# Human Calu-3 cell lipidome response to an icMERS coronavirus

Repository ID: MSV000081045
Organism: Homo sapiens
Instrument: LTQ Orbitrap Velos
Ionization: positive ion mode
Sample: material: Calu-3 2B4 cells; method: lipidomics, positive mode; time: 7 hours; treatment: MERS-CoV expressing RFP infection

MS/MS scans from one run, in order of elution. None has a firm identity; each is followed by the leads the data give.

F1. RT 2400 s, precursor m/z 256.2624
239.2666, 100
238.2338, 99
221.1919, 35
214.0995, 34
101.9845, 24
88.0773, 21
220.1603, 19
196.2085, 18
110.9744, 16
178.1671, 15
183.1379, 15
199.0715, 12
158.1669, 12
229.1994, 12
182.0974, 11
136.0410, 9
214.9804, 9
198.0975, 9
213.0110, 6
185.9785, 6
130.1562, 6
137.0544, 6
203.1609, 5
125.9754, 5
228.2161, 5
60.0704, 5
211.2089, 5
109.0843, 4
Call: Tentative composition C16H34NO+. A better scan would help confirm this. Some main peaks are unassigned, so the spectrum may be mixed.

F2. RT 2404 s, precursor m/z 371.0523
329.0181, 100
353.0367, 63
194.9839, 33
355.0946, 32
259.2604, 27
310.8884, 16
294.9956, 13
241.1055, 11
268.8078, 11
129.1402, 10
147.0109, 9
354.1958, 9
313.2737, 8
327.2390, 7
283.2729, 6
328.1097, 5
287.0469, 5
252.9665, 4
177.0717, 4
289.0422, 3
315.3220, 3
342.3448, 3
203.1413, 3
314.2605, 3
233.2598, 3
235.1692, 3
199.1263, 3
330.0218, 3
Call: Likely metal adduct ion. A better scan would help confirm this. Confidence 0.76.

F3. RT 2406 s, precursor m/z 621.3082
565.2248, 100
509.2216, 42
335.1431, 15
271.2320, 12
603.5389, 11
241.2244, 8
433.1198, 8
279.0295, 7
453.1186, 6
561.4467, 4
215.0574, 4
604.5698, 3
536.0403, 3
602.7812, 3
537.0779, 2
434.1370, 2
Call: The ion is C33H51O7P2+. A better scan would help confirm this. Some main peaks are unassigned, so the spectrum may be mixed.

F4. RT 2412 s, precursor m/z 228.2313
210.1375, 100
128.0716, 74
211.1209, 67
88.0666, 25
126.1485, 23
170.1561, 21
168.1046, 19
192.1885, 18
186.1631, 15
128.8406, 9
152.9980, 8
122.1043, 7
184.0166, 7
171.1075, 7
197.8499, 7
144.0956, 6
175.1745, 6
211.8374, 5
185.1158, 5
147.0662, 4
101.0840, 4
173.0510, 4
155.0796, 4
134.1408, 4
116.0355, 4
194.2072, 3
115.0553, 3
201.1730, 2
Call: Tentative composition C14H30NO+. A better scan would help confirm this. Some main peaks are unassigned, so the spectrum may be mixed.

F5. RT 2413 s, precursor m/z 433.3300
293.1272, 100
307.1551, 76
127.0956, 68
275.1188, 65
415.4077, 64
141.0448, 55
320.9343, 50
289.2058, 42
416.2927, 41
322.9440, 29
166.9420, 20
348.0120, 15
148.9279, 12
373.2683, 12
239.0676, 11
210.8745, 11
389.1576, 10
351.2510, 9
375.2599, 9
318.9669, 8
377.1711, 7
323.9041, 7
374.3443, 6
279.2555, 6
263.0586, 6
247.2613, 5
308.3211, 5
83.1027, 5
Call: Tentative composition C27H45O4+. A better scan would help confirm this. Some main peaks are unassigned, so the spectrum may be mixed.

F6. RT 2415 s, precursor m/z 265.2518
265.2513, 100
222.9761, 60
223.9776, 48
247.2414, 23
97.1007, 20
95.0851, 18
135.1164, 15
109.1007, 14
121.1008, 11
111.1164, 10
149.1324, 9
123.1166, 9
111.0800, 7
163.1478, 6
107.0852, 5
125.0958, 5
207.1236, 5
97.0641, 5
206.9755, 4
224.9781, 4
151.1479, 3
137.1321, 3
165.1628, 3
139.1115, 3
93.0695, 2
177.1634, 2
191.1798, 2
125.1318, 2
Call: The ion is C18H33O+. Class: Fatty Acyls. Confidence 1.00.
Peak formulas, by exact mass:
  265.2513 C18H33O+ (precursor)
  247.2414 C18H31+ loss of H2O
  165.1628 C12H21+ loss of C6H12O
  163.1478 C12H19+ loss of C6H14O
  151.1479 C11H19+ loss of C7H14O
  149.1324 C11H17+ loss of C7H16O
  139.1115 C9H15O+ loss of C9H18
  137.1321 C10H17+ loss of C8H16O
  135.1164 C10H15+ loss of C8H18O
  125.0958 C8H13O+ loss of C10H20
  123.1166 C9H15+ loss of C9H18O
  121.1008 C9H13+ loss of C9H20O
  111.1164 C8H15+ loss of C10H18O
  111.0800 C7H11O+ loss of C11H22
  109.1007 C8H13+ loss of C10H20O
  107.0852 C8H11+ loss of C10H22O
  97.1007 C7H13+ loss of C11H20O
  97.0641 C6H9O+ loss of C12H24
  95.0851 C7H11+ loss of C11H22O

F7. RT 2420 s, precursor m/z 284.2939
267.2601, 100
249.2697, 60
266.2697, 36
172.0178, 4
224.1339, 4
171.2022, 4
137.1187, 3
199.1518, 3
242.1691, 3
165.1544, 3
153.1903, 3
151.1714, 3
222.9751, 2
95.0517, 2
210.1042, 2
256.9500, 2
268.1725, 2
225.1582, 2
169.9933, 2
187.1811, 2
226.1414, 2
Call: Tentative composition C18H38NO+. A better scan would help confirm this. Some main peaks are unassigned, so the spectrum may be mixed.

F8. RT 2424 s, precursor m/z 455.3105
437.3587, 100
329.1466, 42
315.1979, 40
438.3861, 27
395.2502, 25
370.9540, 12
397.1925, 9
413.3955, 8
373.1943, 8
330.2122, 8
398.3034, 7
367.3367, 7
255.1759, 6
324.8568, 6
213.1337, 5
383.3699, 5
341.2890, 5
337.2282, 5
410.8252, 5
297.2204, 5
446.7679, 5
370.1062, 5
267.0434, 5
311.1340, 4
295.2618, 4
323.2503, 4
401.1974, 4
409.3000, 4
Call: Tentative composition C27H44NaO4+. A better scan would help confirm this.

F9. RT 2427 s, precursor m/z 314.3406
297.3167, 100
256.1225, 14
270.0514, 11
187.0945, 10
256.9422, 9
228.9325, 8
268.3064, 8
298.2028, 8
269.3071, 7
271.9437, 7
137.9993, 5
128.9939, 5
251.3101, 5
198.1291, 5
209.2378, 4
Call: Tentative composition C20H44NO+. A better scan would help confirm this.

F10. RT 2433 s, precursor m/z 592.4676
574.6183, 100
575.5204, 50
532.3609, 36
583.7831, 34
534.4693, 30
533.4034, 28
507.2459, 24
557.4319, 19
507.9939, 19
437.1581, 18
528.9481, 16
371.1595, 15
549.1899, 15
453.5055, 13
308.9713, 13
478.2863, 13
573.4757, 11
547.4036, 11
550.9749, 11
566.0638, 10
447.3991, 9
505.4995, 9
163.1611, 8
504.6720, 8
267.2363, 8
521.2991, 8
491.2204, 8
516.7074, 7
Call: The ion is C32H67NO6P+. A better scan would help confirm this. Some main peaks are unassigned, so the spectrum may be mixed.

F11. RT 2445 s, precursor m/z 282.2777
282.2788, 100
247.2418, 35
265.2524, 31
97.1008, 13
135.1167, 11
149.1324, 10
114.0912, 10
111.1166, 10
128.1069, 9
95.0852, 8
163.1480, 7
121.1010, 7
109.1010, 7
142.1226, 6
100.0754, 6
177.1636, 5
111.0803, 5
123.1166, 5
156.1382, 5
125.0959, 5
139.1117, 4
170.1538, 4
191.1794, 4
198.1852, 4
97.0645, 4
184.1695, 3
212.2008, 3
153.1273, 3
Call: A weak lead: FA 18:1 amide, C18H35NO, [M+H]+. Confidence 0.61.
Peak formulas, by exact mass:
  282.2788 C18H36NO+ (precursor)
  265.2524 C18H33O+ loss of NH3
  247.2418 C18H31+ loss of H2O + NH3
  212.2008 C13H26NO+ loss of C5H10
  198.1852 C12H24NO+ loss of C6H12
  184.1695 C11H22NO+ loss of C7H14
  170.1538 C10H20NO+ loss of C8H16
  156.1382 C9H18NO+ loss of C9H18
  153.1273 C10H17O+ loss of C8H19N
  149.1324 C11H17+ loss of C7H19NO
  142.1226 C8H16NO+ loss of C10H20
  139.1117 C9H15O+ loss of C9H21N
  135.1167 C10H15+ loss of C8H21NO
  128.1069 C7H14NO+ loss of C11H22
  125.0959 C8H13O+ loss of C10H23N
  123.1166 C9H15+ loss of C9H21NO
  121.1010 C9H13+ loss of C9H23NO
  114.0912 C6H12NO+ loss of C12H24
  111.1166 C8H15+ loss of C10H21NO
  111.0803 C7H11O+ loss of C11H25N
  109.1010 C8H13+ loss of C10H23NO
  100.0754 C5H10NO+ loss of C13H26
  97.1008 C7H13+ loss of C11H23NO
  97.0645 C6H9O+ loss of C12H27N
  95.0852 C7H11+ loss of C11H25NO

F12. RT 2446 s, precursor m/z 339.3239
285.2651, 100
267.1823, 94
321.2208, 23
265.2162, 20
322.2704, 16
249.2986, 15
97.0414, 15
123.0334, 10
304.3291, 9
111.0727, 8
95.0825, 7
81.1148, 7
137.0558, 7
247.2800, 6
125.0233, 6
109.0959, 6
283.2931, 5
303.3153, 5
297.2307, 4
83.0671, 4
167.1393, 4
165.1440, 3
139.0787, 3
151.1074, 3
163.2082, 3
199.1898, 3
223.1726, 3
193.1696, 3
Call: The ion is C22H43O2+. A better scan would help confirm this. Some main peaks are unassigned, so the spectrum may be mixed.

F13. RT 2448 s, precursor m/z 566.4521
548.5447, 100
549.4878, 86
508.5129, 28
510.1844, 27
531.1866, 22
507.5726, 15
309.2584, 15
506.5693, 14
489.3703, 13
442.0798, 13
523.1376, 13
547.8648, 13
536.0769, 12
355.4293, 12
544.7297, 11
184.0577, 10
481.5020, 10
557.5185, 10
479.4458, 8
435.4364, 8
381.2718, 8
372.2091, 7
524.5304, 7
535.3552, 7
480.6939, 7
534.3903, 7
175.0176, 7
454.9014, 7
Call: The ion is C30H65NO6P+. A better scan would help confirm this. Some main peaks are unassigned, so the spectrum may be mixed.

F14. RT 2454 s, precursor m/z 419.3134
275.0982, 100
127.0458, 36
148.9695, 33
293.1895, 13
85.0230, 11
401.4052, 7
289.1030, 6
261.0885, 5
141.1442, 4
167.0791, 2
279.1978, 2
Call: The ion is C26H43O4+. A better scan would help confirm this. Some main peaks are unassigned, so the spectrum may be mixed.

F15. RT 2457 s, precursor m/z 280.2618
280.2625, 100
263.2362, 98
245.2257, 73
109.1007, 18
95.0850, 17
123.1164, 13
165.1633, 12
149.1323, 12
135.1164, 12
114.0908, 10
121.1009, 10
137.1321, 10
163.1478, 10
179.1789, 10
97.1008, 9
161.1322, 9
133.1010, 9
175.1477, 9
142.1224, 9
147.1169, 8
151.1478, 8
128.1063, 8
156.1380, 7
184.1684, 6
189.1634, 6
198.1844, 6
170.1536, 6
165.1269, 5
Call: A weak lead: FA 18:2 amide, C18H33NO, [M+H]+. Confidence 0.66.
Peak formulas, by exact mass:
  280.2625 C18H34NO+ (precursor)
  263.2362 C18H31O+ loss of NH3
  245.2257 C18H29+ loss of H2O + NH3
  198.1844 C12H24NO+ loss of C6H10
  184.1684 C11H22NO+ loss of C7H12
  179.1789 C13H23+ loss of C5H11NO
  170.1536 C10H20NO+ loss of C8H14
  165.1633 C12H21+ loss of C6H13NO
  165.1269 C11H17O+ loss of C7H17N
  163.1478 C12H19+ loss of C6H15NO
  156.1380 C9H18NO+ loss of C9H16
  151.1478 C11H19+ loss of C7H15NO
  149.1323 C11H17+ loss of C7H17NO
  147.1169 C11H15+ loss of C7H19NO
  142.1224 C8H16NO+ loss of C10H18
  137.1321 C10H17+ loss of C8H17NO
  135.1164 C10H15+ loss of C8H19NO
  133.1010 C10H13+ loss of C8H21NO
  128.1063 C7H14NO+ loss of C11H20
  123.1164 C9H15+ loss of C9H19NO
  121.1009 C9H13+ loss of C9H21NO
  114.0908 C6H12NO+ loss of C12H22
  109.1007 C8H13+ loss of C10H21NO
  97.1008 C7H13+ loss of C11H21NO
  95.0850 C7H11+ loss of C11H23NO

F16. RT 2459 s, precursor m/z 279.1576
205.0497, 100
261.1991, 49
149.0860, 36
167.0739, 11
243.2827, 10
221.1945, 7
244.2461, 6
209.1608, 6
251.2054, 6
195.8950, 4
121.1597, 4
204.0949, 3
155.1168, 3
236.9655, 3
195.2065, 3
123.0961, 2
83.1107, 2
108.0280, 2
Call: The ion is C16H23O4+. A better scan would help confirm this. Some main peaks are unassigned, so the spectrum may be mixed.

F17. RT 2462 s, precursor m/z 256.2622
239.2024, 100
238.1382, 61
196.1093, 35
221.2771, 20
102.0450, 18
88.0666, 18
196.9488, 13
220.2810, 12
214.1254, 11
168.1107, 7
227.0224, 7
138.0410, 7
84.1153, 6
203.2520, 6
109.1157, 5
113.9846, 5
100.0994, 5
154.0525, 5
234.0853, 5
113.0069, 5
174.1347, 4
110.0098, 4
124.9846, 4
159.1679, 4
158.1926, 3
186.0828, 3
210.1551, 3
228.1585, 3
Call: Tentative composition C16H34NO+. Some main peaks are unassigned, so the spectrum may be mixed.

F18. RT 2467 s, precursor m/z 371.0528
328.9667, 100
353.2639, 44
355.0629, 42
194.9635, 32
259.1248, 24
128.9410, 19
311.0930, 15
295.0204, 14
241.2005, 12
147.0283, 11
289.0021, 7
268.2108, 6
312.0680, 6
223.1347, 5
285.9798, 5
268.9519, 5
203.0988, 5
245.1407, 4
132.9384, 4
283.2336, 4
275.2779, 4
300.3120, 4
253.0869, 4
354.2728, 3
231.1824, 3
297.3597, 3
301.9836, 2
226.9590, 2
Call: Likely metal adduct ion. A better scan would help confirm this. Confidence 0.76.

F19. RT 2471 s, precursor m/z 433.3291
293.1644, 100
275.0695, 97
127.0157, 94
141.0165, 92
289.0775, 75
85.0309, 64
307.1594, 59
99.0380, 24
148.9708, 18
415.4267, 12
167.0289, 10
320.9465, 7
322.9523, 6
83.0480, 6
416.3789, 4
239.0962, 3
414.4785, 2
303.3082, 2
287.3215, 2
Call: Tentative composition C27H45O4+. A better scan would help confirm this. Some main peaks are unassigned, so the spectrum may be mixed.
